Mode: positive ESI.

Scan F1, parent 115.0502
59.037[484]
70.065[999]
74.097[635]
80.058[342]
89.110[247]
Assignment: Ion formula probably C4H7N2O2+. A better scan would help confirm this. Observed at 20.9 min.

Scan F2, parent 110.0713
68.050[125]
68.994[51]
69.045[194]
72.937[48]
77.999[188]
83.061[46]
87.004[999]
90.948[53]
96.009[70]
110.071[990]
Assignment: C5H8N3+; most likely C5H7N3 as [M+H]+. No structure assigned. Observed at 20.9 min.

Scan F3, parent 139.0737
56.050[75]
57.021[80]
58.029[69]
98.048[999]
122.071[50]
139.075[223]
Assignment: Low-mass fragments fit 122.071 C6H8N3+. Observed at 21.0 min.

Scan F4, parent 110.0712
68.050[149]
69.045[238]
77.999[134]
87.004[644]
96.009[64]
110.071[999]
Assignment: Ion formula probably C5H8N3+. Observed at 21.0 min.

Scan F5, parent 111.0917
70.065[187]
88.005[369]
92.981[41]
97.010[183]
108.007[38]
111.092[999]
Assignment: Ion formula C6H11N2+; adduct and structure open. Observed at 21.1 min.

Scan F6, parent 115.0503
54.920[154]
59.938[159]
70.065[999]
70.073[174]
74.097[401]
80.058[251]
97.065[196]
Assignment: C4H7N2O2+; most likely C4H6N2O2 as [M+H]+. No structure assigned. Observed at 21.2 min.

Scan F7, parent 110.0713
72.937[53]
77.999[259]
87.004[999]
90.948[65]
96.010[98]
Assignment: Ion formula C5H8N3+; adduct and structure open. A better scan would help confirm this. Much of the strong signal is not assigned to this ion. Observed at 21.4 min.

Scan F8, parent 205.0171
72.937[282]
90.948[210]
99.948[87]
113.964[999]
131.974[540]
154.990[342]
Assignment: Reads as inorganic or metal-containing ion. Observed at 21.4 min.

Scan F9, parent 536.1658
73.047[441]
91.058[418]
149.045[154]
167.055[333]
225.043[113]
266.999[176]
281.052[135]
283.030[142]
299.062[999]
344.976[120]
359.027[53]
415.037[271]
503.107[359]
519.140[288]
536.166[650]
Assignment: Neutral losses: NH3 to 519.140. Low-mass fragments fit 149.045 C5H9O5+. Observed at 21.5 min.

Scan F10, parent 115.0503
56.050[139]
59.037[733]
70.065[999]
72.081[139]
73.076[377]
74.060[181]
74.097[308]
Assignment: Ion formula probably C4H7N2O2+. Observed at 21.5 min.

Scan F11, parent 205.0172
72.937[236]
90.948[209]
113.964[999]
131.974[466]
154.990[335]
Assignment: Reads as inorganic or metal-containing ion. Observed at 21.6 min.

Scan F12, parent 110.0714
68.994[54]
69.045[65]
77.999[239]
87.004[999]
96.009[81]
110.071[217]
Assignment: C5H8N3+; most likely C5H7N3 as [M+H]+. No structure assigned. Much of the strong signal is not assigned to this ion. Observed at 21.6 min.

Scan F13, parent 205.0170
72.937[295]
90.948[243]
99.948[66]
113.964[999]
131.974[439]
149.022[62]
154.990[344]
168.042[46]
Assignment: Reads as inorganic or metal-containing ion. Observed at 21.7 min.

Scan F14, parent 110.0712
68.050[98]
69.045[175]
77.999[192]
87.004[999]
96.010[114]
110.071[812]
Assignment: C5H8N3+; most likely C5H7N3 as [M+H]+. No structure assigned. Much of the strong signal is not assigned to this ion. Observed at 21.7 min.

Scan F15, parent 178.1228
58.066[198] "C3H8N+"
59.073[23]
88.022[91]
91.054[483] "C7H7+ (C4H9NO lost)"
119.049[446] "C8H7O+ (C3H9N lost)"
178.123[999] "C11H16NO+ (precursor)"
Assignment: [M]+ of C11H16NO; best candidate, uncertain: trimethyl(phenacyl)azanium, C[N+](C)(C)CC(=O)c1ccccc1. Observed at 21.7 min.
Ranked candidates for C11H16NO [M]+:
- trimethyl(phenacyl)azanium, C[N+](C)(C)CC(=O)c1ccccc1, p=0.51
- none of these, p=0.49

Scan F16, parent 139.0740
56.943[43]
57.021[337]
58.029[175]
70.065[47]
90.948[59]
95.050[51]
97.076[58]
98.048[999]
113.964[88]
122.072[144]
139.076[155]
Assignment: Low-mass fragments fit 122.072 C6H8N3+, 97.076 C5H9N2+, 95.050 C6H7O+. Observed at 21.8 min.

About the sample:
Organism: Camellia sinensis
Mass spectrometer: Thermo Q-Exactive Focus
Treatment: Liubao tea
Material: dark tea leaves
Time: 3 years storage
Factory: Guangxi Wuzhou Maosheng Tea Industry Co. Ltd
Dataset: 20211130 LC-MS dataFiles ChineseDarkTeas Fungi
Tags: Chinese dark teas, fungi
